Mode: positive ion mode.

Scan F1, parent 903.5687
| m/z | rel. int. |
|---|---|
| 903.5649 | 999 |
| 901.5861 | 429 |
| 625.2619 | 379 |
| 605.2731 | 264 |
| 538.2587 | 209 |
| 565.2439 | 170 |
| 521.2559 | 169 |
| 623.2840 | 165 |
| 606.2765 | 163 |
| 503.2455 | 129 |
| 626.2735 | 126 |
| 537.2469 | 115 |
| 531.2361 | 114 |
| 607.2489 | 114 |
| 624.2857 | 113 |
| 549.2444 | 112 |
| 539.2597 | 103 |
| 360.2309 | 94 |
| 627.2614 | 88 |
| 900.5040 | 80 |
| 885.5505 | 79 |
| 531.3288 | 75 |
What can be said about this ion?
Tentative composition C55H75N4O7+. A better scan would help confirm this. (p = 0.72). Eluted at 12.9 min.
Peaks: 903.5649 precursor | 885.5505 C55H73N4O6+ | 625.2619 C35H37N4O7+ | 623.2840 C36H39N4O6+ | 605.2731 C36H37N4O5+ | 565.2439 C33H33N4O5+ | 537.2469 C32H33N4O4+

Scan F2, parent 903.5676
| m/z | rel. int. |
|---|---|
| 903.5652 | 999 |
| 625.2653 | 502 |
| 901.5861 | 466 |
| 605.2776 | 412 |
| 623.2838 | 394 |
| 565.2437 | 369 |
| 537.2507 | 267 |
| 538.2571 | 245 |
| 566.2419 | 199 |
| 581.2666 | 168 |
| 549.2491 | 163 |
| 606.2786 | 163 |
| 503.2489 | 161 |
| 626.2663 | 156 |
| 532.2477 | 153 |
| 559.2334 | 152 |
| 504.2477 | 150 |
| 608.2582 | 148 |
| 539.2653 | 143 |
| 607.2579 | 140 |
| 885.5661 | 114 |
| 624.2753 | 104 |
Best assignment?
Ion C55H75N4O7+, likely [M+H]+ of C55H74N4O7; structure open. Class: Tetrapyrroles and derivatives. A better scan would help confirm this. (p = 0.73). Eluted at 12.9 min.
Chance of each structure for C55H74N4O7 [M+H]+: C=Cc1c(C)c2cc3nc(c4c5nc(cc6[nH]c(cc1[nH]2)c(C)c6CC)C(C)=C5C(=O)OC4(O)C(=O)OC)C(CCC(=O)OCC=C(C)CCCC(C)CCCC(C)CCCC(C)C)C3C 0.38 | something else 0.62
Peaks: 903.5652 precursor | 625.2653 C35H37N4O7+ | 624.2753 C36H38N3O7+ | 623.2838 C36H39N4O6+ | 608.2582 C37H38NO7+ | 607.2579 C35H35N4O6+ | 605.2776 C36H37N4O5+ | 581.2666 C35H37N2O6+ | 565.2437 C33H33N4O5+ | 559.2334 C34H31N4O4+ | 549.2491 C33H33N4O4+ | 537.2507 C32H33N4O4+

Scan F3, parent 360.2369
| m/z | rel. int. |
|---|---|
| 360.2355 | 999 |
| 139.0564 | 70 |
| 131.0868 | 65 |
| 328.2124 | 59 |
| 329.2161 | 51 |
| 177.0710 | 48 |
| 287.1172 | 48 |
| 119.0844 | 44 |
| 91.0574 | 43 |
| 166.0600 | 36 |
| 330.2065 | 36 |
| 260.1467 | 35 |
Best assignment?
Likely Curacin D, C=CCC(CCC=CC=CCCC=CC1CSC(C2CC2C)=N1)OC or a close isomer (C22H33NOS, [M+H]+). (p = 0.72). Eluted at 13.0 min.
Chance of each structure for C22H33NOS [M+H]+: Curacin D, C=CCC(CCC=CC=CCCC=CC1CSC(C2CC2C)=N1)OC 0.72 | something else 0.28
Peaks: 360.2355 precursor | 328.2124 C21H30NS+ | 260.1467 C16H22NS+ | 177.0710 C14H9+ | 139.0564 C8H11S+ | 131.0868 C10H11+ | 119.0844 C9H11+ | 91.0574 C4H11S+

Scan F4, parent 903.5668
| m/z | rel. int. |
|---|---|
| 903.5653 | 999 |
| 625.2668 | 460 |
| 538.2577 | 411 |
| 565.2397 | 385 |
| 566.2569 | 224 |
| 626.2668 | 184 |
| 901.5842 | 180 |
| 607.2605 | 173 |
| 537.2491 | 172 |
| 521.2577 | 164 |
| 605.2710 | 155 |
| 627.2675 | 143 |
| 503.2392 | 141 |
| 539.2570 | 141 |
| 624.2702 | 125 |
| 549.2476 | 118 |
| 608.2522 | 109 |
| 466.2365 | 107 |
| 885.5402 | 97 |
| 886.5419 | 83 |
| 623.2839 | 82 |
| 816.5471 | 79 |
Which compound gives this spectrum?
Ion C55H75N4O7+, likely [M+H]+ of C55H74N4O7; structure open. Class: Tetrapyrroles and derivatives. (p = 0.73). Eluted at 13.0 min.
Chance of each structure for C55H74N4O7 [M+H]+: C=Cc1c(C)c2cc3nc(c4c5nc(cc6[nH]c(cc1[nH]2)c(C)c6CC)C(C)=C5C(=O)OC4(O)C(=O)OC)C(CCC(=O)OCC=C(C)CCCC(C)CCCC(C)CCCC(C)C)C3C 0.53 | CCC1=C(C)C2=NC1=CC1=C(C)C3=C(O)C(O)(C(=O)OC)C(=C4NC(=CC5=NC(=C2)C(C(C)=O)=C5C)C(C)C4CCC(=O)OCC=C(C)CCCC(C)CCCC(C)CCCC(C)C)C3=N1 0.03 | something else 0.44
Peaks: 903.5653 precursor | 886.5419 C55H72N3O7+ | 625.2668 C35H37N4O7+ | 624.2702 C36H38N3O7+ | 623.2839 C36H39N4O6+ | 607.2605 C35H35N4O6+ | 566.2569 C35H36NO6+ | 549.2476 C33H33N4O4+ | 537.2491 C32H33N4O4+

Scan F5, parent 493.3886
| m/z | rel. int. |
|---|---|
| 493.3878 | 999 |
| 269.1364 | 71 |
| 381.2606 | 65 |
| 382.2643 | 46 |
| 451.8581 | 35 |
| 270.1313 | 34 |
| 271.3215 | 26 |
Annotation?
Tentative composition C28H54NaO5+. A better scan would help confirm this. Eluted at 13.0 min.

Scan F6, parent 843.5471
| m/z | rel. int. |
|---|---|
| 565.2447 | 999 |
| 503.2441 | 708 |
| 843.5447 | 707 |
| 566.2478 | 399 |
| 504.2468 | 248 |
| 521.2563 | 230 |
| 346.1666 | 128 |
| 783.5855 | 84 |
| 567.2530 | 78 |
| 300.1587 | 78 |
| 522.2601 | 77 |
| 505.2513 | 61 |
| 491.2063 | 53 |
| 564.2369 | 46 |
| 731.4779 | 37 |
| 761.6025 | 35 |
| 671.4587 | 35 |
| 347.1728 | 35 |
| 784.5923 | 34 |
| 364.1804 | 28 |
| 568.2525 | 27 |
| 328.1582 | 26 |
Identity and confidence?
Tentative composition C53H71N4O5+. A better scan would help confirm this. (p = 0.64). Eluted at 13.2 min.
Chance of each structure for C53H70N4O5 [M+H]+: Aristophyll-C, C=Cc1c(C)c2cc3nc(c4c5[nH]c(cc6nc(cc1[nH]2)C(C)=C6CC)c(C)c5C(=O)OC4=O)C(CCC(=O)OCC=C(C)CCCC(C)CCCC(C)CCCC(C)C)C3C 0.21 | C=CC1=C(C)c2cc3[nH]c(c4c5[nH]c(cc6nc(cc1n2)C(C)=C6CC)c(C)c5C(=O)OC4=O)C(CCC(=O)OCC(C)=CCCC(C)CCCC(C)CCCC(C)CC)C3C 0.03 | something else 0.76
Peaks: 843.5447 precursor | 565.2447 C33H33N4O5+ | 521.2563 C32H33N4O3+ | 503.2441 C32H31N4O2+ | 491.2063 C30H27N4O3+ | 346.1666 C19H24NO5+

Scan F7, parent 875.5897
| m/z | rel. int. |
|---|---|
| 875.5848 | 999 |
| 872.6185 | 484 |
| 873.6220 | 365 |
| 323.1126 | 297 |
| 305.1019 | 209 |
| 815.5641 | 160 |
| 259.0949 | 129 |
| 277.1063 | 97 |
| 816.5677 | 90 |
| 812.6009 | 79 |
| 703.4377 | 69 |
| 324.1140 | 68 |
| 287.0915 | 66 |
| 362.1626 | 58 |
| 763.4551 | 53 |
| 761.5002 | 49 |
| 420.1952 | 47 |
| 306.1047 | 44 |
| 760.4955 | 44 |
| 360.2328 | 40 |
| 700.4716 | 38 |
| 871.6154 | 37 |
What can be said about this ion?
Tentative composition C48H84NaO12+. (p = 0.57). Eluted at 13.4 min.
Peaks: 875.5848 precursor | 815.5641 C46H80NaO10+ | 763.4551 C40H68NaO12+ | 703.4377 C38H64NaO10+

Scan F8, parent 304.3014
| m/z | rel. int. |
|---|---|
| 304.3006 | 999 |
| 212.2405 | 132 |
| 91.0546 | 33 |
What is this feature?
Composition C21H38N+; not identified further. A better scan would help confirm this. Eluted at 13.8 min.

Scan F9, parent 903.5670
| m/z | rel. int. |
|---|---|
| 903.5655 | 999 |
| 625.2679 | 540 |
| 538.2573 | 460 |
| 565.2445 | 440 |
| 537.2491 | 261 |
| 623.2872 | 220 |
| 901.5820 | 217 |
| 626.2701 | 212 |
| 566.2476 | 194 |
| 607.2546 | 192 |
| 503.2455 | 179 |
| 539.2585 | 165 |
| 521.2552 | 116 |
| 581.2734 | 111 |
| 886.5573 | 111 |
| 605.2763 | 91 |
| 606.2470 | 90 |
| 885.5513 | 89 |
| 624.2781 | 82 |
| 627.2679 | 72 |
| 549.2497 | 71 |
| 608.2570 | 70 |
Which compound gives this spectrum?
Tentative composition C55H75N4O7+. This spectrum alone may not be enough to confirm it. (p = 0.58). Eluted at 13.9 min.
Chance of each structure for C55H74N4O7 [M+H]+: C=Cc1c(C)c2cc3nc(c4c5nc(cc6[nH]c(cc1[nH]2)c(C)c6CC)C(C)=C5C(=O)OC4(O)C(=O)OC)C(CCC(=O)OCC=C(C)CCCC(C)CCCC(C)CCCC(C)C)C3C 0.10 | something else 0.90
Peaks: 903.5655 precursor | 885.5513 C55H73N4O6+ | 625.2679 C35H37N4O7+ | 624.2781 C36H38N3O7+ | 623.2872 C36H39N4O6+ | 607.2546 C35H35N4O6+ | 606.2470 C37H36NO7+ | 605.2763 C36H37N4O5+ | 581.2734 C34H37N4O5+ | 565.2445 C33H33N4O5+ | 549.2497 C33H33N4O4+ | 537.2491 C32H33N4O4+

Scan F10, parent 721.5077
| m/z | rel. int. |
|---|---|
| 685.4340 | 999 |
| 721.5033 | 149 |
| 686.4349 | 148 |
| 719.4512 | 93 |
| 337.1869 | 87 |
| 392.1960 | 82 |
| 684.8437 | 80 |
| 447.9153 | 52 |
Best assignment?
Tentative composition C44H70N2O4P+. Another ion of the same compound would help confirm this. Some main peaks are unassigned, so the spectrum may be mixed. Eluted at 14.2 min.

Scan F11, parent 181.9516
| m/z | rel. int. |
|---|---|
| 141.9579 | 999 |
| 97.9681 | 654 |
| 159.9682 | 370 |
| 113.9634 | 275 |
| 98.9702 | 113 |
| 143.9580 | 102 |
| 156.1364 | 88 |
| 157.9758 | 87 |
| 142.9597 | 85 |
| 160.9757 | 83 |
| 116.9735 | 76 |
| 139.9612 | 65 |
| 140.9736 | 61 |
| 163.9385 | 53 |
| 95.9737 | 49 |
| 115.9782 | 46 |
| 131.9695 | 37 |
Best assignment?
Reads as inorganic or metal-containing ion. (p = 0.80). Eluted at 14.7 min.

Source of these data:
Species: Cyanobacteria
Acquired on: maXis
Preparation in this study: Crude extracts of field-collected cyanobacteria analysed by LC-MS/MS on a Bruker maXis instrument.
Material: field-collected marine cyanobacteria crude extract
Method: maXis LC-MS/MS
Study: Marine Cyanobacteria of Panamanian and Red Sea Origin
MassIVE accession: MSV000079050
